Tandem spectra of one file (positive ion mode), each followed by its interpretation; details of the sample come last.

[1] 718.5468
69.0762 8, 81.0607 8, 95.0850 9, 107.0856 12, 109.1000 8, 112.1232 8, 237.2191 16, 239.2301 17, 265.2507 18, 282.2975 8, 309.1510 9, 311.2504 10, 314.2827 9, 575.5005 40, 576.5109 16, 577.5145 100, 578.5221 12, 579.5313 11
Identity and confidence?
Best ion formula, uncertain: C39H77NO8P+. A better scan would help confirm this. (p = 0.76). Eluted at 364 s.
Peak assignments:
m/z 578.5221 C33H73NO4P+ (C6H4O4 lost)
m/z 576.5109 C33H71NO4P+ (C6H6O4 lost)
m/z 314.2827 C22H36N+
m/z 265.2507 C18H33O+
m/z 237.2191 C16H29O+
m/z 109.1000 C8H13+
m/z 107.0856 C8H11+
m/z 95.0850 C7H11+

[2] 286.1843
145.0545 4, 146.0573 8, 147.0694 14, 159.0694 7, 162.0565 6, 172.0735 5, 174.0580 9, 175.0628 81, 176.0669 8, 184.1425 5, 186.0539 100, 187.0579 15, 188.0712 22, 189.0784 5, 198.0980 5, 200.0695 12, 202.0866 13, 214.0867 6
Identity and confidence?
Reads as calcium adduct ion (CaC15H29NNa+). (p = 0.79). Eluted at 368 s.

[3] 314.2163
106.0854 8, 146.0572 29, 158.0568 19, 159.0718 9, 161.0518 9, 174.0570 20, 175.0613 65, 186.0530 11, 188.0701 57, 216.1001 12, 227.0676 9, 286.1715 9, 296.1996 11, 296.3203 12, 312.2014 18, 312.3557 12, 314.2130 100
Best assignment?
Ion C20H28NO2+, likely [M+H]+ of C20H27NO2; structure open. (p = 0.72). Eluted at 366 s.
Peak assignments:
m/z 314.2130 C20H28NO2+ precursor
m/z 296.1996 C20H26NO+ (H2O lost)
m/z 216.1001 C13H14NO2+ (C7H14 lost)
m/z 188.0701 C11H10NO2+ (C9H18 lost)
m/z 186.0530 C11H8NO2+ (C9H20 lost)
m/z 174.0570 C10H8NO2+ (C10H20 lost)
m/z 106.0854 C4H12NO2+

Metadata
Organism or sample type: Pseudomonas aeruginosa
Mass spectrometer: microTOF LC
Strain: PA14
Extract: ethyl acetate/methanol
Genotype: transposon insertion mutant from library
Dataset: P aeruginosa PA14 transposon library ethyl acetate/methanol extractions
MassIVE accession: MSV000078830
